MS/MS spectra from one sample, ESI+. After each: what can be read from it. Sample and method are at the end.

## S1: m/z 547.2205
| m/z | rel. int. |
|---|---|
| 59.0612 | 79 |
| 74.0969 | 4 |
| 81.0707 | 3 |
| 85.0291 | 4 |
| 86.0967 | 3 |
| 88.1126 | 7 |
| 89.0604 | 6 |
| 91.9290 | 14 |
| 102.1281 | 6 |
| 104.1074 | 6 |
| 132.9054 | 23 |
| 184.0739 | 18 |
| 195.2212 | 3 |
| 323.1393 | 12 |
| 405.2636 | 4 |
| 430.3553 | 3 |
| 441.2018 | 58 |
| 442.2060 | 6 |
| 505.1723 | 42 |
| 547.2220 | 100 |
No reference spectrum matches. Formula: undetermined. Small ions: 104.1074 C5H14NO+, 102.1281 C6H16N+, 89.0604 C4H9O2+, 88.1126 C5H14N+, 59.0612 C2H7N2+. Retention time: 146 s.

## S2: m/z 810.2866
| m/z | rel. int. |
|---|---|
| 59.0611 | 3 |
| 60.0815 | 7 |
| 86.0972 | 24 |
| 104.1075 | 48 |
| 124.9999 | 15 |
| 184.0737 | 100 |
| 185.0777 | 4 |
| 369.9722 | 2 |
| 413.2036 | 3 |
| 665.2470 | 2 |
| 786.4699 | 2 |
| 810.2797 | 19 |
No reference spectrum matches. Formula: undetermined. Small ions: 104.1075 C5H14NO+, 86.0972 C5H12N+, 60.0815 C3H10N+. Commonly read as 104.1075 (choline), though other structures fit. Retention time: 147 s.

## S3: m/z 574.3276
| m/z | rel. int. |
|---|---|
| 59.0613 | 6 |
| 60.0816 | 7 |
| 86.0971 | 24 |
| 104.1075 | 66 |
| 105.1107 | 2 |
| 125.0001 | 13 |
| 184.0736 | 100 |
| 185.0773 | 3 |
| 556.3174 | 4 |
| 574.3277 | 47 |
Tentative composition C26H54ClNO8P+. This scan alone may not settle the call. Retention time: 147 s.
Peaks:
- 60.0816 C3H10N+
- 86.0971 C5H12N+
- 104.1075 C5H14NO+
- 574.3277 C26H54ClNO8P+ (precursor)
Chance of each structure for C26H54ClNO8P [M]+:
- CCCCCCCCC(O)C(Cl)CCCCCCCC(=O)OC(CO)CO[P+]([O-])(O)OCC[N+](C)(C)C (0.12)
- something else (0.88)

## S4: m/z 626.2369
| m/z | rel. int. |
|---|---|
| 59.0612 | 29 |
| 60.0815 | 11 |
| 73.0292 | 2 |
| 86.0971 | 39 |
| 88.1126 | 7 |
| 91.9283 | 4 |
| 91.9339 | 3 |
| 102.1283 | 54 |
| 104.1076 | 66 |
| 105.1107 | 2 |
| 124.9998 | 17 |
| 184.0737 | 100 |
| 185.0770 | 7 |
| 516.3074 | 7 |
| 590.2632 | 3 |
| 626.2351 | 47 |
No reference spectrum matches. Formula: undetermined. Small ions: 104.1076 C5H14NO+, 102.1283 C6H16N+, 88.1126 C5H14N+, 86.0971 C5H12N+, 60.0815 C3H10N+, 59.0612 C2H7N2+. Commonly read as 104.1076 (choline), though other structures fit. Retention time: 148 s.

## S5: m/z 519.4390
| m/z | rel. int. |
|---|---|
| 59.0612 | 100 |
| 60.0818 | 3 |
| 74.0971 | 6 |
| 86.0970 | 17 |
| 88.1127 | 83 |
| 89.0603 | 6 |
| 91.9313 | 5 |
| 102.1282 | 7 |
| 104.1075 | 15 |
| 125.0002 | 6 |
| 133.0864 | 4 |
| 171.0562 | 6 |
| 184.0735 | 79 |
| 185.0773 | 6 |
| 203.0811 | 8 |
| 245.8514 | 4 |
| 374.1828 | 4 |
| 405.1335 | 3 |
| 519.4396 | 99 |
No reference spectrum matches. Formula: undetermined. Small ions: 104.1075 C5H14NO+, 102.1282 C6H16N+, 89.0603 C4H9O2+, 88.1127 C5H14N+, 86.0970 C5H12N+, 74.0971 C4H12N+, 59.0612 C2H7N2+. Retention time: 148 s.

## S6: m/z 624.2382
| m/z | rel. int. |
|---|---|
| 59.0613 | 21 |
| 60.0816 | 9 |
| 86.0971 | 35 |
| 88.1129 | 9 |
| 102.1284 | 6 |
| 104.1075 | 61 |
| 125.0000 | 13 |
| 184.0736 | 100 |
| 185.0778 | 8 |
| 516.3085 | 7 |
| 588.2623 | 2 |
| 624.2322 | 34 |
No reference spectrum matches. Formula: undetermined. Small ions: 104.1075 C5H14NO+, 102.1284 C6H16N+, 88.1129 C5H14N+, 86.0971 C5H12N+, 60.0816 C3H10N+, 59.0613 C2H7N2+. Commonly read as 104.1075 (choline), though other structures fit. Retention time: 149 s.

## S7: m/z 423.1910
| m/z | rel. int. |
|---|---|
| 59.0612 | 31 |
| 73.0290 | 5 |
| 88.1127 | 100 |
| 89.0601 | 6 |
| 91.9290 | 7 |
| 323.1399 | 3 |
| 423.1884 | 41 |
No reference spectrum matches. Formula: undetermined. Small ions: 89.0601 C4H9O2+, 88.1127 C5H14N+, 73.0290 C3H5O2+, 59.0612 C2H7N2+. Retention time: 150 s.

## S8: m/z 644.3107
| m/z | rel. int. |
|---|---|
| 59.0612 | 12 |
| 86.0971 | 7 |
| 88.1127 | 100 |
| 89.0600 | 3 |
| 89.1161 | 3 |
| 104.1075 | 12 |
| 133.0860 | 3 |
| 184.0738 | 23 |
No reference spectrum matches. Formula: undetermined. Small ions: 104.1075 C5H14NO+, 88.1127 C5H14N+, 86.0971 C5H12N+, 59.0612 C2H7N2+. Retention time: 150 s.

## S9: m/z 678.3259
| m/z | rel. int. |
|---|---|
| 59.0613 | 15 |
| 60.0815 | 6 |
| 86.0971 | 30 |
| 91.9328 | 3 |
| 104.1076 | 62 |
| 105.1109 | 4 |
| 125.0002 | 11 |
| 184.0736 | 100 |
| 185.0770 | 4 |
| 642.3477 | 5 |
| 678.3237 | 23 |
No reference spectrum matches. Formula: undetermined. Small ions: 104.1076 C5H14NO+, 86.0971 C5H12N+, 60.0815 C3H10N+, 59.0613 C2H7N2+. Commonly read as 104.1076 (choline), though other structures fit. Retention time: 151 s.

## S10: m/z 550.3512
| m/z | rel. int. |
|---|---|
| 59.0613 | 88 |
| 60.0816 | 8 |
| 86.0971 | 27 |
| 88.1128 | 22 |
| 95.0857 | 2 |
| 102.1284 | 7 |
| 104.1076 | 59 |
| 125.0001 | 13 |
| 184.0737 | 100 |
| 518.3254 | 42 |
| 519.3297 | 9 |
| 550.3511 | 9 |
Tentative composition C27H53NO8P+. Retention time: 153 s.
Peaks:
- 60.0816 C3H10N+
- 86.0971 C5H12N+
- 88.1128 C5H14N+
- 102.1284 C6H16N+
- 104.1076 C5H14NO+
- 125.0001 C2H6O4P+
- 518.3254 C26H49NO7P+
- 550.3511 C27H53NO8P+ (precursor)

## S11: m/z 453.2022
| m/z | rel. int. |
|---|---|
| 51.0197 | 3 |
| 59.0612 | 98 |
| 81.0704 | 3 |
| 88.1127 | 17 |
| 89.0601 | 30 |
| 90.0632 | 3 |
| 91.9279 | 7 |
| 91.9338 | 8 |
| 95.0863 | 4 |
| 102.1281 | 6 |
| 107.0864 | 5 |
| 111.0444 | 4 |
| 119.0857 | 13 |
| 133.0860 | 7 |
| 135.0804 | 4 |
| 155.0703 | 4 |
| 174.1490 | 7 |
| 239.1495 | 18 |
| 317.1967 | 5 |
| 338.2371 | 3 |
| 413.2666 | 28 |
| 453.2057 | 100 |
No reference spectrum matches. Ranked ion formulas (unconfirmed): C25H29N2O6+ (score 0.19, explains 74%). Small ions: 119.0857 C9H11+, 102.1281 C6H16N+, 89.0601 C4H9O2+, 88.1127 C5H14N+, 59.0612 C2H7N2+. Commonly read as 89.0601 (polyethylene glycol unit), though other structures fit. Retention time: 155 s.

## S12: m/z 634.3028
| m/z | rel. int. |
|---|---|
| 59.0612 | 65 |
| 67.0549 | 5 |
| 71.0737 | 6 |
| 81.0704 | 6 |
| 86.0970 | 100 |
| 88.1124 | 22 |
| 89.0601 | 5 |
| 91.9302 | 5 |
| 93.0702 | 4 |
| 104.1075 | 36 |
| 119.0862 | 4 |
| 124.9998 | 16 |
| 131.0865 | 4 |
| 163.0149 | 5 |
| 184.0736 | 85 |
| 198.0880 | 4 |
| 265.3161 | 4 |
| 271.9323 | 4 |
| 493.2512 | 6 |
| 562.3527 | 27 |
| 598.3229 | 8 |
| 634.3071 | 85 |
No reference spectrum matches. Formula: undetermined. Small ions: 104.1075 C5H14NO+, 88.1124 C5H14N+, 86.0970 C5H12N+, 81.0704 C6H9+, 67.0549 C5H7+, 59.0612 C2H7N2+. Commonly read as 104.1075 (choline), though other structures fit. Retention time: 155 s.

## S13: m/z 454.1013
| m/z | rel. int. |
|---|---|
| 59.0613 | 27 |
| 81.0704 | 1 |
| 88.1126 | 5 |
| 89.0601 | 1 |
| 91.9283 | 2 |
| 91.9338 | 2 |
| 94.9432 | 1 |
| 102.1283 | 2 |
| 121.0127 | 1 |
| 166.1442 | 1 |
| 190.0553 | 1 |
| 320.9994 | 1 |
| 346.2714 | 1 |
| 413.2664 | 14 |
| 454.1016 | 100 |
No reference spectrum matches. Formula: undetermined. Small ions: 102.1283 C6H16N+, 88.1126 C5H14N+, 81.0704 C6H9+, 59.0613 C2H7N2+. Retention time: 156 s.

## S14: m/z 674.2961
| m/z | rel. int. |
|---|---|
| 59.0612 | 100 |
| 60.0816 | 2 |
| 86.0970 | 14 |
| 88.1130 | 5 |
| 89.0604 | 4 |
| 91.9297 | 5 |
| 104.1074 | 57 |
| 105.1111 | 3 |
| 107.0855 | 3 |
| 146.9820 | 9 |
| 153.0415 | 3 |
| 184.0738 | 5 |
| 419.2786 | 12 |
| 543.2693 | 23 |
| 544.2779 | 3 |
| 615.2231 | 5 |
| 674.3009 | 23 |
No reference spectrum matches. Formula: undetermined. Small ions: 104.1074 C5H14NO+, 86.0970 C5H12N+, 59.0612 C2H7N2+. Commonly read as 104.1074 (choline), though other structures fit. Retention time: 157 s.

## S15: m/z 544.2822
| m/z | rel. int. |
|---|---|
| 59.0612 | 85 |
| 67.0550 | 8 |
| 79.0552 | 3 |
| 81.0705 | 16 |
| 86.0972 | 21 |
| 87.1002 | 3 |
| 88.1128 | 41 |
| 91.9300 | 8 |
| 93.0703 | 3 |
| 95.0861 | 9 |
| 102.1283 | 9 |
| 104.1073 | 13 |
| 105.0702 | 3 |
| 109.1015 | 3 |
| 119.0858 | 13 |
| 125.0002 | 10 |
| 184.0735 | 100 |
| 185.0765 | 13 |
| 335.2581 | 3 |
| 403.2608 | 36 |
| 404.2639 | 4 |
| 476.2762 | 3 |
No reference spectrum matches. Formula: undetermined. Small ions: 119.0858 C9H11+, 104.1073 C5H14NO+, 102.1283 C6H16N+, 95.0861 C7H11+, 88.1128 C5H14N+, 86.0972 C5H12N+, 81.0705 C6H9+, 67.0550 C5H7+, 59.0612 C2H7N2+. Retention time: 158 s.

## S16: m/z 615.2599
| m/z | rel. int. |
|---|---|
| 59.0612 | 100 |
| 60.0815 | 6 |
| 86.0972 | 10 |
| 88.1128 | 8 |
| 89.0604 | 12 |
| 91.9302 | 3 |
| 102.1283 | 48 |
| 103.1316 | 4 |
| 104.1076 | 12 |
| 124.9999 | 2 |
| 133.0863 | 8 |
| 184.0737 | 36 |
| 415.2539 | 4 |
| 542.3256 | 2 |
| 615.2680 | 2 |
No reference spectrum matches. Formula: undetermined. Small ions: 104.1076 C5H14NO+, 102.1283 C6H16N+, 89.0604 C4H9O2+, 88.1128 C5H14N+, 86.0972 C5H12N+, 60.0815 C3H10N+, 59.0612 C2H7N2+. Retention time: 159 s.

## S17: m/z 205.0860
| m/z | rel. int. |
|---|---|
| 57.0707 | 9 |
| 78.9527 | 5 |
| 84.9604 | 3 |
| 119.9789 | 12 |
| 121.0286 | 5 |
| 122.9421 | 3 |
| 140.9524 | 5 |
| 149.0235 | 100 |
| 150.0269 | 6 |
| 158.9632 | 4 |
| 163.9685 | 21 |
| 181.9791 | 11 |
Tentatively Monobutyl phthalate, CCCCOC(=O)c1ccccc1C(=O)O or a related isomer (C12H14O4, [M+H-H2O]+). Retention time: 161 s.
Peaks:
- 57.0707 C4H9+
- 121.0286 C7H5O2+
- 149.0235 C8H5O3+
Chance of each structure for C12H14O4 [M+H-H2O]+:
- Monobutyl phthalate, CCCCOC(=O)c1ccccc1C(=O)O (0.21)
- something else (0.79)

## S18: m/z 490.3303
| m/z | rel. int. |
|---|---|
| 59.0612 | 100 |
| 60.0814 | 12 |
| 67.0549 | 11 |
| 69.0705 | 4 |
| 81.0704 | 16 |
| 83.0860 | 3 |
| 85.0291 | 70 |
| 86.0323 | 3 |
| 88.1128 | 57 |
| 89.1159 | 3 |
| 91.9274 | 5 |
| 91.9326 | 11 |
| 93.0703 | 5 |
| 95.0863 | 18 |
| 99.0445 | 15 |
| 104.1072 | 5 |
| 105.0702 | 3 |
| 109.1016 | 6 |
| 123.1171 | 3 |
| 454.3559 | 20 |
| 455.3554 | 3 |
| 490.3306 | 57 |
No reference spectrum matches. Formula: undetermined. Mass differences fit HCl to 454.3559. Small ions: 109.1016 C8H13+, 95.0863 C7H11+, 93.0703 C7H9+, 88.1128 C5H14N+, 85.0291 C4H5O2+, 81.0704 C6H9+, 67.0549 C5H7+, 60.0814 C3H10N+, 59.0612 C2H7N2+. Commonly read as 85.0291 (the acylcarnitine marker), though other structures fit. Retention time: 161 s.

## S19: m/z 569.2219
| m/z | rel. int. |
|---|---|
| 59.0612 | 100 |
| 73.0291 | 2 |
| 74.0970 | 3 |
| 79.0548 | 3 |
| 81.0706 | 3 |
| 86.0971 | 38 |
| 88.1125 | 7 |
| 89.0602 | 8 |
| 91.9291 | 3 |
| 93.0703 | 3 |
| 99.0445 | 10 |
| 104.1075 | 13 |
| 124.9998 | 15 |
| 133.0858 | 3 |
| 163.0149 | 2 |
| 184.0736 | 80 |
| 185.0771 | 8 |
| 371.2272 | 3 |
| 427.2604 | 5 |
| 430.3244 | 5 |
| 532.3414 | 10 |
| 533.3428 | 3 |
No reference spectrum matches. Ranked ion formulas (unconfirmed): C22H37N2O15+ (score 0.10, explains 83%). Small ions: 104.1075 C5H14NO+, 89.0602 C4H9O2+, 88.1125 C5H14N+, 86.0971 C5H12N+, 59.0612 C2H7N2+. Retention time: 161 s.

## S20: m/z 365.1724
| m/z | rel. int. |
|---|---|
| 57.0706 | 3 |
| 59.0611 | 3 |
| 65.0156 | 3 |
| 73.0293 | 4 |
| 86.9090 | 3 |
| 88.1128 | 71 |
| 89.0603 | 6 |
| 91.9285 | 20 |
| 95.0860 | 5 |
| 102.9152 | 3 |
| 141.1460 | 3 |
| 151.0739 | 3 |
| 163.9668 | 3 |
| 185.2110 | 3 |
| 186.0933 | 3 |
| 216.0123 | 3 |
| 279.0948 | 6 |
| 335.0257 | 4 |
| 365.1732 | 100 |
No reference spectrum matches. Formula: undetermined. Small ions: 95.0860 C7H11+, 89.0603 C4H9O2+, 88.1128 C5H14N+, 73.0293 C3H5O2+. Retention time: 164 s.

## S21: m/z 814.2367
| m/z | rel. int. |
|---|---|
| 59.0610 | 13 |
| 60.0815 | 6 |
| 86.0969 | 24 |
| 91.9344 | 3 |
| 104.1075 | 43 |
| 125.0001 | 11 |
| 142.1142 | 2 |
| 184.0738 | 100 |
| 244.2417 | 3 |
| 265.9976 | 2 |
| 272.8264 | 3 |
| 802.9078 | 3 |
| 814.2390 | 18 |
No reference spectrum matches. Formula: undetermined. Small ions: 104.1075 C5H14NO+, 86.0969 C5H12N+, 60.0815 C3H10N+, 59.0610 C2H7N2+. Commonly read as 104.1075 (choline), though other structures fit. Retention time: 164 s.

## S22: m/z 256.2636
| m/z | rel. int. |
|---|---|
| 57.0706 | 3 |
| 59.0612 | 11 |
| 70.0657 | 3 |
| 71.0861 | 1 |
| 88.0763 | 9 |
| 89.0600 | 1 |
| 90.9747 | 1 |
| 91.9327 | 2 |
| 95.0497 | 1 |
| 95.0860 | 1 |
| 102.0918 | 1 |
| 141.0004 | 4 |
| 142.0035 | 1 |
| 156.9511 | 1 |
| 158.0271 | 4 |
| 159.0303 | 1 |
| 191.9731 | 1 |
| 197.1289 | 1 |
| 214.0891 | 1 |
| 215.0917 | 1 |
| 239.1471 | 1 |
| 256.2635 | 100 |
Ion C16H34NO+, likely [M+H]+ of C16H33NO; structure open. Retention time: 166 s.

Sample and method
Species: Homo sapiens
MS platform: Q-Exactive
Preparation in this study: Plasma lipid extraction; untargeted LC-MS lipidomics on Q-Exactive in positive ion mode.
Method: positive mode LC-MS, Q-Exactive
Material: plasma
Clinical group: normal control
Dataset: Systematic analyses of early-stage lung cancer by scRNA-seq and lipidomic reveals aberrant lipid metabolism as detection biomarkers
